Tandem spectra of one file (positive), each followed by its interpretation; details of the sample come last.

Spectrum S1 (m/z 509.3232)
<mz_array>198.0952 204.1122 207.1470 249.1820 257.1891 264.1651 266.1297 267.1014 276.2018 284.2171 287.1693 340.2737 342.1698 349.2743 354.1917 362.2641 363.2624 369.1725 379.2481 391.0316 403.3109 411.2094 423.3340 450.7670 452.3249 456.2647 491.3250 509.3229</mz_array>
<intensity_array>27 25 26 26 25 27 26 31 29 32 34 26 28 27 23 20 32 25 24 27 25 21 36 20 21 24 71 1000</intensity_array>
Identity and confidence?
Best ion formula, uncertain: C30H46NaO5+. This scan alone may not settle the call. RT = 466 s

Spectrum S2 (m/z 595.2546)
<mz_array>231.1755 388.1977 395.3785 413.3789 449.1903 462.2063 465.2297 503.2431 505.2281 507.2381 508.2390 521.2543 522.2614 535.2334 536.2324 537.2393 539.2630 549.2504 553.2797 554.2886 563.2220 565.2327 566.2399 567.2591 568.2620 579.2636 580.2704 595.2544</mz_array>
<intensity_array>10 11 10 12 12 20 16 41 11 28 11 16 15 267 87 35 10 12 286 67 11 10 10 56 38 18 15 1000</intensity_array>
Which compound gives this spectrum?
Ion C34H35N4O6+, likely [M+H]+ of C34H34N4O6; structure open. Class: Tetrapyrroles and derivatives. Confidence 0.79. RT = 457 s.
Assigned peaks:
  462.2063 = C31H28NO3+
  507.2381 = C31H31N4O3+ (loss of C3H4O3)
  521.2543 = C32H33N4O3+ (loss of C2H2O3)
  535.2334 = C32H31N4O4+ (loss of C2H4O2)
  536.2324 = C33H32N2O5+•
  549.2504 = C33H33N4O4+ (loss of CH2O2)
  567.2591 = C33H35N4O5+ (loss of CO)
  595.2544 = C34H35N4O6+ precursor

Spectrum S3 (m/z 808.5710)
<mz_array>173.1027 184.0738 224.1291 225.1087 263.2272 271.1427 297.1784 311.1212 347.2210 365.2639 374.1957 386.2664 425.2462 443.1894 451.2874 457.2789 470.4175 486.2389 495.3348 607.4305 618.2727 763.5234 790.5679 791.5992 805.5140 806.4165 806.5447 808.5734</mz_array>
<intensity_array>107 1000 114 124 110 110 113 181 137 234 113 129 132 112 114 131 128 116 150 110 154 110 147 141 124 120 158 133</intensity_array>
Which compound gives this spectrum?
Best ion formula, uncertain: C42H83NO11P+. This scan alone may not settle the call. RT = 454 s

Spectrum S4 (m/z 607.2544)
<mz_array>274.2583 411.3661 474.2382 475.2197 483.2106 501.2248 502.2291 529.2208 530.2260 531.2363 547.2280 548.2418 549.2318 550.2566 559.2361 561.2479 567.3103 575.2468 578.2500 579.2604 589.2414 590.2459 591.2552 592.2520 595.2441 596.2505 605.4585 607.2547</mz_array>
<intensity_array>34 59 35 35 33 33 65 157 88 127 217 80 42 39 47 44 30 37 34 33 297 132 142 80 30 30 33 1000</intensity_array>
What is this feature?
Ion C35H35N4O6+, likely [M+H]+ of C35H34N4O6; structure open. RT = 496 s

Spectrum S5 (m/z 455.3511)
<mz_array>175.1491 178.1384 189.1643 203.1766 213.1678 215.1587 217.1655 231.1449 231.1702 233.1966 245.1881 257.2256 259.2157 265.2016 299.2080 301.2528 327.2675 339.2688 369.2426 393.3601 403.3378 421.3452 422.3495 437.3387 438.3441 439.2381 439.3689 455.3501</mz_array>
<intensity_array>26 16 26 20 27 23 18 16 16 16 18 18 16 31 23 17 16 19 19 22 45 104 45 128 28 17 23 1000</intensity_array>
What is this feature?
Ion C30H47O3+, likely [M+H]+ of C30H46O3; structure open. RT = 485 s

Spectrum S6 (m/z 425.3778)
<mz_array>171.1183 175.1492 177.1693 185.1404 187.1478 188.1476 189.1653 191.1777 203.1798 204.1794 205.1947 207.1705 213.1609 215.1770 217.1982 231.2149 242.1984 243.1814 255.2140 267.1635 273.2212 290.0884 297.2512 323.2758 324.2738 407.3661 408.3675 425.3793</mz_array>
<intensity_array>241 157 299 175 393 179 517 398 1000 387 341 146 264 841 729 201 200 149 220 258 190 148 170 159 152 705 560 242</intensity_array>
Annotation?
The ion is C30H49O+. Much of the strong signal is not assigned to this ion. RT = 499 s

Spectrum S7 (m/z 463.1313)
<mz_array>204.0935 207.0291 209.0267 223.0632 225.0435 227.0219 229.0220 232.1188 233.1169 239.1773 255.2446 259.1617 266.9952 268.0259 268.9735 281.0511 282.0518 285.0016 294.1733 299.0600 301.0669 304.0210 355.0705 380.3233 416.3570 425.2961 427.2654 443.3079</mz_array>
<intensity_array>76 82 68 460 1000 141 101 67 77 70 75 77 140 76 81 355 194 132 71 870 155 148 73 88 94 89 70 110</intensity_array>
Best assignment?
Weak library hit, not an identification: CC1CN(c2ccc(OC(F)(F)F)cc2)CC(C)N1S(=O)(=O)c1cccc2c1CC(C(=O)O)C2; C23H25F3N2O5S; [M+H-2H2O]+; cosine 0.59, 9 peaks. RT = 470 s

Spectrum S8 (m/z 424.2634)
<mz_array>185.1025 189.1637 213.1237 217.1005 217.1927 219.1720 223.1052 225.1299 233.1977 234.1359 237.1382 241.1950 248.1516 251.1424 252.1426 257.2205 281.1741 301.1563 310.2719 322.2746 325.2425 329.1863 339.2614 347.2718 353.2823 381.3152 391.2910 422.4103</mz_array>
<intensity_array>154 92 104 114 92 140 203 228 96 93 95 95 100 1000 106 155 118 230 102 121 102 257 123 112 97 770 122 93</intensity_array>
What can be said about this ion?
The ion is C30H34NO+. This scan alone may not settle the call. Much of the strong signal is not assigned to this ion. RT = 489 s

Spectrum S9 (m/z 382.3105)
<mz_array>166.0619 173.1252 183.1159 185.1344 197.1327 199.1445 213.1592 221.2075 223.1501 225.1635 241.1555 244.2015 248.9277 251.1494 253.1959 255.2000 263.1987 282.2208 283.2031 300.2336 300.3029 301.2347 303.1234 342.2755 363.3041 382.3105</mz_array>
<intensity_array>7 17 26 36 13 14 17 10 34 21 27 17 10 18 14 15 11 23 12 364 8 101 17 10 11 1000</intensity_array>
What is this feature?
Best ion formula, uncertain: C26H40NO+. This scan alone may not settle the call. RT = 495 s

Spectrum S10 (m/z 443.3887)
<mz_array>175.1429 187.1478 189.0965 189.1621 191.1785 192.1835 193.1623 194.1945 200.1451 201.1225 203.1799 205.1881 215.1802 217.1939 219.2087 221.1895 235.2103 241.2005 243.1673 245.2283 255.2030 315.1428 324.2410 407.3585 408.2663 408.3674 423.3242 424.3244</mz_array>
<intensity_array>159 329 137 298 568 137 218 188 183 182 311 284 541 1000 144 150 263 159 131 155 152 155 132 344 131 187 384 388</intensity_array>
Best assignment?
The ion is C30H51O2+. Much of the strong signal is not assigned to this ion. RT = 498 s

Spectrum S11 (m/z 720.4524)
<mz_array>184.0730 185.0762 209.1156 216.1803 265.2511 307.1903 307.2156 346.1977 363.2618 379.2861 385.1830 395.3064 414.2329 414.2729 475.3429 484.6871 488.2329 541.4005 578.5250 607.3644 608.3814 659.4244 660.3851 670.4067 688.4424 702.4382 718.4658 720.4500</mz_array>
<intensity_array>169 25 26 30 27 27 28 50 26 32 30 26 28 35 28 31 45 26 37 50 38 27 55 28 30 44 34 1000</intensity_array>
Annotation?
Unknown. RT = 460 s

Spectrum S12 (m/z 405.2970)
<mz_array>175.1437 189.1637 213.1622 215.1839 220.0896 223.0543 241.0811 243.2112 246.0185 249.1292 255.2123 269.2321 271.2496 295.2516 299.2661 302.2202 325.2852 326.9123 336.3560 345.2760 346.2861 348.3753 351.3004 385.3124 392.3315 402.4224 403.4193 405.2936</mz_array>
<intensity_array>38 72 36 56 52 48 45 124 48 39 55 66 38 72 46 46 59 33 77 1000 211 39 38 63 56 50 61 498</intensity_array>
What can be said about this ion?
Neutral losses: C2H4O2 to 345.2760. RT = 498 s

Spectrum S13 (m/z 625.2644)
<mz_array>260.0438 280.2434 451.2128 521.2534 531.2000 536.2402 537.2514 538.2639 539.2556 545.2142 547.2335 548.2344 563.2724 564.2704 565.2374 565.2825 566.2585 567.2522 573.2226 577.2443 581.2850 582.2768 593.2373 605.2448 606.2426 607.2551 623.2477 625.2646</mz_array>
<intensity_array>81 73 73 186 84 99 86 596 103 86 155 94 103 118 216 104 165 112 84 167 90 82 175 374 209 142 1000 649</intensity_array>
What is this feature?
Best ion formula, uncertain: C35H37N4O7+. This scan alone may not settle the call. RT = 485 s

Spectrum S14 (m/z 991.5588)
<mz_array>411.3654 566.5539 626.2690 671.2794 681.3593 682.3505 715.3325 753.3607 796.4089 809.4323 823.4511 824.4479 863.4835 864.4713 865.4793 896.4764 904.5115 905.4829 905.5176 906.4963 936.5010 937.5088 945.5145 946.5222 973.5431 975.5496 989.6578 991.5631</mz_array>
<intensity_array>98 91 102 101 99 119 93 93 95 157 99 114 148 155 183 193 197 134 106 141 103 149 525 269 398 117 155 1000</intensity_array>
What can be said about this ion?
Neutral losses: C2H6O to 945.5145. RT = 482 s

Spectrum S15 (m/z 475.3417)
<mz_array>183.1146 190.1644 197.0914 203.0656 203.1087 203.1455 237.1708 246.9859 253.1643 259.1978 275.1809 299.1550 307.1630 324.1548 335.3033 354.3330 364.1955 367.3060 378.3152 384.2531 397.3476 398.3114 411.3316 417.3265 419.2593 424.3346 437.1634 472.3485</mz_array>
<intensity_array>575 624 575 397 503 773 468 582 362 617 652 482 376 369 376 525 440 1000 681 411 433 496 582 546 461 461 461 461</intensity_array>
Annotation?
Best ion formula, uncertain: C29H47O5+. This scan alone may not settle the call. Much of the strong signal is not assigned to this ion. RT = 511 s

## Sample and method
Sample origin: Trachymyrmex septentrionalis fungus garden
Acquired on: maXis
Extract: dichloromethane/methanol
Method: C18 reversed phase, ESI, maXis Q-TOF
Material: fungus garden
Study: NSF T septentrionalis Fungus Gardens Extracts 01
